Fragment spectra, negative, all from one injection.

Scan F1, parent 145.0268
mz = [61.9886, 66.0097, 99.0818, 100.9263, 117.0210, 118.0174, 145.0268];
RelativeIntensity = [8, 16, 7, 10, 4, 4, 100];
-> Tentative composition C5HN6-. The call may need more than this one scan. The spectrum may be mixed. tR 2.0 min. CE 40.

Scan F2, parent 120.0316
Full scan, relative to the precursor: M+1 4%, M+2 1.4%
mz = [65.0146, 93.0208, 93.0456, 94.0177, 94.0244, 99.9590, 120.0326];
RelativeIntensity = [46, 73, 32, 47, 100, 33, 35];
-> Likely formula C4H3N5 ([M-H]-, ion C4H2N5-). Much of the strong signal is not assigned to this ion. tR 2.0 min. CE 40.

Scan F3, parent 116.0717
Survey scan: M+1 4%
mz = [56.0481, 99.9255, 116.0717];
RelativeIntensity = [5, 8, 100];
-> Ion formula C5H10NO2-; adduct and structure open. This scan alone may not settle the call. tR 2.0 min. CE 30.

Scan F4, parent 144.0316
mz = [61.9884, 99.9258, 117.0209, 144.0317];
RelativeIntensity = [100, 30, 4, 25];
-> Tentative composition C6H2N5-. Much of the strong signal is not assigned to this ion. The spectrum may be mixed. tR 2.0 min. CE 40.

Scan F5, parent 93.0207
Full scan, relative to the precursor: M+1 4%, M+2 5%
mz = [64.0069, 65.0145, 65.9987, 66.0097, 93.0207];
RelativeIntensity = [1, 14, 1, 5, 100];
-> Likely formula C3H2N4 ([M-H]-, ion C3HN4-). tR 2.0 min. CE 40.

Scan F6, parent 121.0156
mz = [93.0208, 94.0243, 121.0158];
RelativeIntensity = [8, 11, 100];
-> Tentative composition C4HN4O-. This scan alone may not settle the call. The spectrum may be mixed. tR 2.0 min. CE 40.

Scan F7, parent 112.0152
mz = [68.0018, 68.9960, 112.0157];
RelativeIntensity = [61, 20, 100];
assignment = ["C2N2O-•", "", "C3H2N3O2- (precursor)"]
-> Likely formula C3H3N3O2 ([M-H]-, ion C3H2N3O2-). Estimated probability 0.83. The spectrum may be mixed. tR 2.0 min. CE 40.

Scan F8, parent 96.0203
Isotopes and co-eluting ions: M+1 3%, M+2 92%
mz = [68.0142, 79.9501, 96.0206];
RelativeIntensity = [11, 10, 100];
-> Ion formula C3H2N3O-; adduct and structure open. This scan alone may not settle the call. tR 2.1 min. CE 40.

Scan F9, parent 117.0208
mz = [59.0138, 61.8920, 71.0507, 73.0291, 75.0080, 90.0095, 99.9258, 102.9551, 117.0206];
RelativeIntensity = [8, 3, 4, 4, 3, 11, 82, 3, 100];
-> Likely inorganic or metal-containing ion. Estimated probability 0.80. The spectrum may be mixed. tR 2.1 min. CE 40.

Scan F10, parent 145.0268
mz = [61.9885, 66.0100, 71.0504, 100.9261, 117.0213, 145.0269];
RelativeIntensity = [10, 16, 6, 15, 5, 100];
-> Tentative composition C5HN6-. The call may need more than this one scan. The spectrum may be mixed. tR 2.1 min. CE 40.

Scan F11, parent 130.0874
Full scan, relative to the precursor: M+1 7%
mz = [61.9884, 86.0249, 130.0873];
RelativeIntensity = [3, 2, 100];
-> Ion formula C6H12NO2-; adduct and structure open. This scan alone may not settle the call. tR 2.1 min. CE 20.

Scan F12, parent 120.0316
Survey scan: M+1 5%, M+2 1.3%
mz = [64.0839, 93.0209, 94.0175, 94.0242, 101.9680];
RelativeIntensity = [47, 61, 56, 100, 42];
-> Ion formula C4H2N5-; adduct and structure open. This scan alone may not settle the call. Much of the strong signal is not assigned to this ion. tR 2.1 min. CE 40.

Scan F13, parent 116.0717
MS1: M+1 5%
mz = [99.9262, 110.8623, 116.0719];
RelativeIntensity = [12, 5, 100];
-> Ion formula C5H10NO2-; adduct and structure open. This scan alone may not settle the call. tR 2.1 min. CE 30.

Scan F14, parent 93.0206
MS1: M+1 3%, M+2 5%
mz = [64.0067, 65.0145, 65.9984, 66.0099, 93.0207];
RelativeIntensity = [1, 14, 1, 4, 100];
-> Likely formula C3H2N4 ([M-H]-, ion C3HN4-). tR 2.1 min. CE 40.

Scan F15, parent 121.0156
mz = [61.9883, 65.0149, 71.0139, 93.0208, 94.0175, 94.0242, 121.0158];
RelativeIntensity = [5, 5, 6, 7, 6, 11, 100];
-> Tentative composition C4HN4O-. The spectrum may be mixed. tR 2.1 min. CE 40.

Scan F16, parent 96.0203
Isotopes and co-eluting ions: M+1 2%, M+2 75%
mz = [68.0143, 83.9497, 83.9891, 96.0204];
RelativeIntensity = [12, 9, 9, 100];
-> Likely formula C3H3N3O ([M-H]-, ion C3H2N3O-). tR 2.1 min. CE 40.

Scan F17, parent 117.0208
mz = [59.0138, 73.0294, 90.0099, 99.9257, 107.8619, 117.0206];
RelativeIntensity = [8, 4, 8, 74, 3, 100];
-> Likely inorganic or metal-containing ion. Estimated probability 0.80. The spectrum may be mixed. tR 2.2 min. CE 40.

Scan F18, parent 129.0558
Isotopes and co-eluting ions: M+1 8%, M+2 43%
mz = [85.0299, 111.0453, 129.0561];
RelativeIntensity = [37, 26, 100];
assignment = ["C4H5O2- (C2H4O lost)", "C6H7O2- (H2O lost)", "C6H9O3- (precursor)"]
-> Ion formula C6H9O3-; adduct and structure open. This scan alone may not settle the call. Estimated probability 0.98. tR 2.2 min. CE 30.

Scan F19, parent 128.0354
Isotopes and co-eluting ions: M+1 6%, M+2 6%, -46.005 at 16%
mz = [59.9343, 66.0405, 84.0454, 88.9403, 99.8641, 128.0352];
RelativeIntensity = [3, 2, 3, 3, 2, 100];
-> Tentative composition C5H6NO3-. tR 2.2 min. CE 20.

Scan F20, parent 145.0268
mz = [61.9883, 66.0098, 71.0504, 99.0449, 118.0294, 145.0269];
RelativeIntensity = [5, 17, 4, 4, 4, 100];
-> Tentative composition C5HN6-. This scan alone may not settle the call. The spectrum may be mixed. tR 2.2 min. CE 40.

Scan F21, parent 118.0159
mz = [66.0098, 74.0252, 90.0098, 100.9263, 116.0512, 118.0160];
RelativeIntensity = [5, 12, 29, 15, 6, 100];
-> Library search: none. No confident formula. Precursor loses CO2 to 74.0252. By mass alone: 74.0252 C2H4NO2-. The spectrum may be mixed. tR 2.2 min. CE 40.

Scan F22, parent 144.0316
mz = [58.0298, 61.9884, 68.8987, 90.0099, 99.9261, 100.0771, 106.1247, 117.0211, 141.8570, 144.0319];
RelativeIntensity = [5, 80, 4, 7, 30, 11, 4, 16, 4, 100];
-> Tentative composition C6H2N5-. The spectrum may be mixed. tR 2.2 min. CE 40.

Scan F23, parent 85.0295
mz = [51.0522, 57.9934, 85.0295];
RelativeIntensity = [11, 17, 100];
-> Ion formula C4H5O2-; adduct and structure open. Possibly formed in the source. The spectrum may be mixed. tR 2.2 min. CE 10.

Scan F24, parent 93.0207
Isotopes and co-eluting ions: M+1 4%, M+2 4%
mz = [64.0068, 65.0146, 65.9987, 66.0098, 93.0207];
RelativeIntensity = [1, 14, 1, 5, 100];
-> Likely formula C3H2N4 ([M-H]-, ion C3HN4-). tR 2.2 min. CE 40.

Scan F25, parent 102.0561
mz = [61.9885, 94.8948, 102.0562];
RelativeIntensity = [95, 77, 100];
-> Tentative composition C4H8NO2-. This scan alone may not settle the call. The spectrum may be mixed. tR 2.2 min. CE 50.

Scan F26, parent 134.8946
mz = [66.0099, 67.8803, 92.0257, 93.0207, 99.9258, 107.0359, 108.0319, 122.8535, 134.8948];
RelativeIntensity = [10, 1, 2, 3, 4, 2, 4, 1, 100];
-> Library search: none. No confident formula. tR 2.2 min. CE 40.

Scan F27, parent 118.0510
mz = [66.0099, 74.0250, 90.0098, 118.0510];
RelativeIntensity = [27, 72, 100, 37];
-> Ion formula C4H8NO3-; adduct and structure open. The spectrum may be mixed. tR 2.2 min. CE 25.

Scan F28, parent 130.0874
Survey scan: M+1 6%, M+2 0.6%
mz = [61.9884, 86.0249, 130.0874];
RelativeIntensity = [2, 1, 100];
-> Ion formula C6H12NO2-; adduct and structure open. This scan alone may not settle the call. tR 2.3 min. CE 20.

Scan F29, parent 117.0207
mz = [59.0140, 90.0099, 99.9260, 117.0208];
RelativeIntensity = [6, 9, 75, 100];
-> Likely inorganic or metal-containing ion. This scan alone may not settle the call. Estimated probability 0.78. The spectrum may be mixed. tR 2.3 min. CE 40.

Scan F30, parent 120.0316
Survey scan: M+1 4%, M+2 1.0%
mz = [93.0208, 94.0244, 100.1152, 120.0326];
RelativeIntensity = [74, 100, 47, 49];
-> Likely formula C4H3N5 ([M-H]-, ion C4H2N5-). Much of the strong signal is not assigned to this ion. tR 2.3 min. CE 40.

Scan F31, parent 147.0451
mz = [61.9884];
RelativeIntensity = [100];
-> Tentative composition C9H7O2-. Much of the strong signal is not assigned to this ion. The spectrum may be mixed. tR 2.3 min. CE 40.

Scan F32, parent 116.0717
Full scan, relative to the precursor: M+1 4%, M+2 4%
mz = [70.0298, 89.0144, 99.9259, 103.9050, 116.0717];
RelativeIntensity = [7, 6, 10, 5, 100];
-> Likely formula C5H11NO2 ([M-H]-, ion C5H10NO2-). tR 2.3 min. CE 30.

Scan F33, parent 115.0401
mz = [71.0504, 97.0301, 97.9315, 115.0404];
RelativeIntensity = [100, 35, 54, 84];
assignment = ["C4H7O- (CO2 lost)", "C5H5O2- (H2O lost)", "", "C5H7O3- (precursor)"]
-> Likely formula C5H8O3 ([M-H]-, ion C5H7O3-). Estimated probability 0.89. The spectrum may be mixed. tR 2.3 min. CE 40.
Candidates for C5H8O3 [M-H]-, with the chance of each: 5-oxopentanoate, O=CCCCC(=O)O: 30%; 3-Oxopentanoic acid, CCC(=O)CC(=O)O: 8%; Levulinic acid, CC(=O)CCC(=O)O: 6%; alpha-Ketoisovaleric acid, CC(C)C(=O)C(=O)O: 4%; something else: 52%

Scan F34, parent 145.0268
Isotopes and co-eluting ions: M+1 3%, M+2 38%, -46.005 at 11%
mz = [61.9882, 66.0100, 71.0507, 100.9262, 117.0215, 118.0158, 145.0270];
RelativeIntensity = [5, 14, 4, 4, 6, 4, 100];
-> Ion formula C5HN6-; adduct and structure open. tR 2.3 min. CE 40.

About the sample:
Instrument: Thermo Orbitrap Exploris 120
Run details: run type: pooled QC; chromatography: HILIC; Atlantis Premier BEH Z-HILIC Column (2.1 × 100 mm, 1.7 μm); material: Tumor cells
Data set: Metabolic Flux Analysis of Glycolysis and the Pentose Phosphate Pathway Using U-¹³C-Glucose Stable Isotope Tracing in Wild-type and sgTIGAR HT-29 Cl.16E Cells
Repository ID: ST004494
